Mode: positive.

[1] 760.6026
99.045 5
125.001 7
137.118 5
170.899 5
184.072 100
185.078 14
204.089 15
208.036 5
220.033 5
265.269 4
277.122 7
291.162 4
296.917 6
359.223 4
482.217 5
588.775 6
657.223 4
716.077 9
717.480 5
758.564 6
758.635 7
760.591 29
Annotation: Tentatively the lipid SM 36:3;O3 (C41H79N2O7P, [M+NH4]+). A better scan would help confirm this. (p = 0.60). Retention 6.6 min.
Peak assignments: m/z 99.045 C5H7O2+ | m/z 125.001 C2H6O4P+ | m/z 760.591 C41H83N3O7P+ precursor

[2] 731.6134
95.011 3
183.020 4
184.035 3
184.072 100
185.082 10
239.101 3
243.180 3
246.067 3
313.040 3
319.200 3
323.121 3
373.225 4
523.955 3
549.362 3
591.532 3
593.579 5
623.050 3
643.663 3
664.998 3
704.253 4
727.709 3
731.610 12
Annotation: Tentative composition C41H84N2O6P+. A better scan would help confirm this. (p = 0.84). Retention 6.7 min.
Peak assignments: m/z 184.072 C5H15NO4P+ | m/z 731.610 C41H84N2O6P+ precursor

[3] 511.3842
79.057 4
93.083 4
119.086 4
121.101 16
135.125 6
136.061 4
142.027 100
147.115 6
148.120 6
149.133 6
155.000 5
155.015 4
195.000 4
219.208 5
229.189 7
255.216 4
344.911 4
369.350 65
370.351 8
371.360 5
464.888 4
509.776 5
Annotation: Tentative composition C30H55O4S+. A better scan would help confirm this. (p = 0.70). Retention 6.7 min.
Peak assignments: m/z 119.086 C9H11+ | m/z 121.101 C9H13+ | m/z 149.133 C11H17+ | m/z 155.015 C7H7O2S+ | m/z 369.350 C27H45+

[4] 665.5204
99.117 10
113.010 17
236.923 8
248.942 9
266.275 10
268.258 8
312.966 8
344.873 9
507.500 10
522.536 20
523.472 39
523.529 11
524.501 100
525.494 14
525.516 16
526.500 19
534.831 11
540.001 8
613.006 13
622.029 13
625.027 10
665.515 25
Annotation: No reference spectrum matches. No confident formula. Mass differences fit C2H8NO4P to 524.501. Retention 6.8 min.

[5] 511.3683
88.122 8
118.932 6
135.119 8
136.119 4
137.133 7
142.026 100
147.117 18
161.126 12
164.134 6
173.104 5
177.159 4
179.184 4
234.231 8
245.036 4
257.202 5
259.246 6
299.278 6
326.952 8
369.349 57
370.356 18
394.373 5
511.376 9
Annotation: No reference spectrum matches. No confident formula. Retention 6.8 min.

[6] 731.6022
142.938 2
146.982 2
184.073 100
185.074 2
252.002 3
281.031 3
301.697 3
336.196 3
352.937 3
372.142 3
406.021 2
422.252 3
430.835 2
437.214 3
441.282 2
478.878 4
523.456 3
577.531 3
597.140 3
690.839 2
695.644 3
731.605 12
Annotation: Tentative composition C41H84N2O6P+. (p = 0.90). Retention 6.8 min.
Peak assignments: m/z 184.073 C5H15NO4P+ | m/z 731.605 C41H84N2O6P+ precursor

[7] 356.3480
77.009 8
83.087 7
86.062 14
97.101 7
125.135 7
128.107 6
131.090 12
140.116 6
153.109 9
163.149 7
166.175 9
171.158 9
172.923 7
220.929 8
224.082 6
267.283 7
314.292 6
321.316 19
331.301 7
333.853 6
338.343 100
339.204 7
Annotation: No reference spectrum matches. No confident formula. Retention 7.0 min.

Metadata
MS platform: impact
Method: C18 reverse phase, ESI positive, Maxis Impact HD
Run type: blank
Project: Malawi Legume Study
MassIVE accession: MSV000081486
